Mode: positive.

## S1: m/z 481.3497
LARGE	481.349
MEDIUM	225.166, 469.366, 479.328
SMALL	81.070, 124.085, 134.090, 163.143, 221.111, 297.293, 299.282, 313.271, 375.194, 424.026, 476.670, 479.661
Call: Best ion formula, uncertain: C26H50NaO6+. Another ion of the same compound would help confirm this. Elutes at 7.7 min.

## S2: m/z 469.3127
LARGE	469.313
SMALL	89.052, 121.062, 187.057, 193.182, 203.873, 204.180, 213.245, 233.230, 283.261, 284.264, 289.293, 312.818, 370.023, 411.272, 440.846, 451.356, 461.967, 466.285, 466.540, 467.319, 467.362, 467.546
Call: Best ion formula, uncertain: C24H46NaO7+. Another ion of the same compound would help confirm this. Elutes at 7.5 min.

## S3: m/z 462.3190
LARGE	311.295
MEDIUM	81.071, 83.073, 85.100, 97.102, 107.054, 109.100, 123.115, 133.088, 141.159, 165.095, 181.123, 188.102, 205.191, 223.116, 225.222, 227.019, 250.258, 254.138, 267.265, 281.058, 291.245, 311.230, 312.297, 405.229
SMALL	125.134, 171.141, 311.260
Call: Best ion formula, uncertain: C27H44NO5+. This scan alone may not settle the call. Elutes at 7.9 min.
Ranked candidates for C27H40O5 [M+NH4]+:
7% Nummularogenin, CC1CCC2(OC1)OC1CC3C4CCC5CC(O)C(=O)CC5(C)C4CC(=O)C3(C)C1C2C
6% CC1CCC2(OC1)OC1CC3C4CCC5CC(O)CCC5(C)C4C(=O)C(=O)C3(C)C1C2C
5% Kammogenin, CC1CCC2(OC1)OC1CC3C4CC=C5CC(O)C(O)CC5(C)C4CC(=O)C3(C)C1C2C
3% CC1COC2(OC3CC4C5CCC6CC(O)CCC6(C)C5CC(=O)C4(C)C3C2C)C(=O)C1
79% not listed
Annotated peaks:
311.295: C20H39O2+
254.138: C13H20NO4+
225.222: C15H29O+
181.123: C11H17O2+
109.100: C8H13+
85.100: C6H13+

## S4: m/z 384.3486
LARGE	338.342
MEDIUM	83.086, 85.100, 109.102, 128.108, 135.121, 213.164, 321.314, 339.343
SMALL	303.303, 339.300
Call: Likely formula C23H45NO3 ([M+H]+, ion C23H46NO3+). Elutes at 7.7 min.
Annotated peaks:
338.342: C22H44NO+ (CH2O2 lost)
321.314: C22H41O+ (CH5NO2 lost)
303.303: C22H39+ (CH7NO3 lost)
109.102: C8H13+
85.100: C6H13+
83.086: C6H11+

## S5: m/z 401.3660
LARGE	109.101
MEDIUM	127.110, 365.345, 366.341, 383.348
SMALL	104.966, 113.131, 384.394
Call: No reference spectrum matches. Formula: undetermined. Losses from the precursor: 2 H2O to 365.345. Fragments with one fitting formula: 109.101 C8H13+. Elutes at 7.8 min.

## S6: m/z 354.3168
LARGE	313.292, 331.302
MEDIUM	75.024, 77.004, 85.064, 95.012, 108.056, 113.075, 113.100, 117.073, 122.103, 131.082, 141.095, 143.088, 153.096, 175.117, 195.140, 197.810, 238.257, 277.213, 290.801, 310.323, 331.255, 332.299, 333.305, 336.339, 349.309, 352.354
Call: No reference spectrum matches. Formula: undetermined. Fragments with one fitting formula: 95.012 C5H3O2+. Elutes at 8.2 min.

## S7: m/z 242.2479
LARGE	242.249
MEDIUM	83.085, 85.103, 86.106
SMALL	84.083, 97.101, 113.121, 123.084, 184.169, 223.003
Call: Best ion formula, uncertain: C15H32NO+. This scan alone may not settle the call. Elutes at 7.5 min.

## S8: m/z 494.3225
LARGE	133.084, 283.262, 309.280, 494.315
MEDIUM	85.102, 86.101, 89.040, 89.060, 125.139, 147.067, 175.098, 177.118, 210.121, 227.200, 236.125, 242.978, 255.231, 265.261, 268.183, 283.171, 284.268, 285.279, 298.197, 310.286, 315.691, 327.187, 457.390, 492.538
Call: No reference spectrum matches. Tentative formulas, best first: C26H44N3O6+, score 0.12. Fragments with one fitting formula: 89.060 C4H9O2+. Elutes at 7.5 min.

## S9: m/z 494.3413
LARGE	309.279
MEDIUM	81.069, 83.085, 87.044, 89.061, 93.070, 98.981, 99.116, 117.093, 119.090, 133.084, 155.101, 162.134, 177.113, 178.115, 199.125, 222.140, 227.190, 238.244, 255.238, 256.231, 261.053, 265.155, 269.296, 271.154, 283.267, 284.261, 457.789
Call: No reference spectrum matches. Formula: undetermined. Fragments with one fitting formula: 99.116 C7H15+, 93.070 C7H9+, 87.044 C4H7O2+, 83.085 C6H11+, 81.069 C6H9+. Elutes at 7.4 min.

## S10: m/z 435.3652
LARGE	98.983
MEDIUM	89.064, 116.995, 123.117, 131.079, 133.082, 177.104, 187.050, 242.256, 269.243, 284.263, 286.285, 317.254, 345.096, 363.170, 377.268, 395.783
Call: Best ion formula, uncertain: C24H51O6+. This scan alone may not settle the call. Elutes at 7.3 min.

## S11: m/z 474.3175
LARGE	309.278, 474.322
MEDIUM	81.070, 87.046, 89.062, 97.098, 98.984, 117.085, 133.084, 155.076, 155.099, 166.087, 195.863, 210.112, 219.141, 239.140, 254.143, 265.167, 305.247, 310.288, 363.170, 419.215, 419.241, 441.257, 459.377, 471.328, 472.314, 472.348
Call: Best ion formula, uncertain: C26H45NNaO5+. Another ion of the same compound would help confirm this. Elutes at 7.7 min.
Annotated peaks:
474.322: C26H45NNaO5+ precursor
309.278: C20H37O2+
305.247: C20H33O2+
265.167: C15H23NO3+•
239.140: C15H20NaO+
210.112: C11H16NO3+
81.070: C6H9+

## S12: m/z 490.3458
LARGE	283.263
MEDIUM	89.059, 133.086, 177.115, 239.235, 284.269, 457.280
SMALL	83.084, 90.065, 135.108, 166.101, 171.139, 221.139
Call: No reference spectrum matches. Formula: undetermined. Fragments with one fitting formula: 133.086 C6H13O3+, 89.059 C4H9O2+. Elutes at 7.3 min.

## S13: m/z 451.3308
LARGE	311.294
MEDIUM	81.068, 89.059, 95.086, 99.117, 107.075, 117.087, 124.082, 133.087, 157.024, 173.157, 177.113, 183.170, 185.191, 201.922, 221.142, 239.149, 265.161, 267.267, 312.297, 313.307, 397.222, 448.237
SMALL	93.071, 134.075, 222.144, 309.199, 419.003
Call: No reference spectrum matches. Formula: undetermined. Fragments with one fitting formula: 99.117 C7H15+, 89.059 C4H9O2+. Elutes at 7.9 min.

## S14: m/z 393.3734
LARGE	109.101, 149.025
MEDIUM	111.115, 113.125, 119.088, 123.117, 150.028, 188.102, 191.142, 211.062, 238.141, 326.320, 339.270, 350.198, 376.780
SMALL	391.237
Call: Best ion formula, uncertain: C26H49O2+. This scan alone may not settle the call. Elutes at 8.4 min.
Annotated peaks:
191.142: C13H19O+
123.117: C9H15+
109.101: C8H13+

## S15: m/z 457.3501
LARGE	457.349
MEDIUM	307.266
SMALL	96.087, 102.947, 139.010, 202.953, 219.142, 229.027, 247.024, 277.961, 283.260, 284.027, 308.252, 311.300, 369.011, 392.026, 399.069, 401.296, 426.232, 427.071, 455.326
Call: Best ion formula, uncertain: C26H49O6+. This scan alone may not settle the call. Elutes at 7.3 min.

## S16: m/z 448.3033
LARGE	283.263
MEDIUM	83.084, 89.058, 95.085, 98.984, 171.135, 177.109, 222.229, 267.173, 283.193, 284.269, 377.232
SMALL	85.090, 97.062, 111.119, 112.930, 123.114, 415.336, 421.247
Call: Best ion formula, uncertain: C26H42NO5+. This scan alone may not settle the call. Elutes at 7.4 min.
Annotated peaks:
377.232: C22H33O5+ (C4H9N lost)
283.263: C18H35O2+
95.085: C7H11+

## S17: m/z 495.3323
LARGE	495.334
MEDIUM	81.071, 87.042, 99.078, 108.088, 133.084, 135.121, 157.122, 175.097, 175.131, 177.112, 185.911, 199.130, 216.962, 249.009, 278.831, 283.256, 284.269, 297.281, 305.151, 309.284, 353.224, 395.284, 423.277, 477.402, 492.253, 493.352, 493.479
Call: Best ion formula, uncertain: C28H47O7+. This scan alone may not settle the call. Elutes at 7.6 min.

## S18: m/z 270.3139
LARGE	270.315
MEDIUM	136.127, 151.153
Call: Best ion formula, uncertain: C18H40N+. This scan alone may not settle the call. Elutes at 8.4 min.

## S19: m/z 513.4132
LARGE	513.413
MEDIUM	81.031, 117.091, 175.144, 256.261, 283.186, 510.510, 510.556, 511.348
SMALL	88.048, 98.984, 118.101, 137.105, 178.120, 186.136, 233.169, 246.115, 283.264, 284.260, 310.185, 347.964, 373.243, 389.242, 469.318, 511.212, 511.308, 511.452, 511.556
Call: Ion formula C28H58NaO6+; adduct and structure open. Another ion of the same compound would help confirm this. Elutes at 8.5 min.

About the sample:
Organism or sample type: Homo sapiens
Instrument: maXis impact HD
Material: stool (fecal swab)
Extract: 90% ethanol-water
Method: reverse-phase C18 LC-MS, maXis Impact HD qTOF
Data set: American Gut Phase 1 - Metabolomics
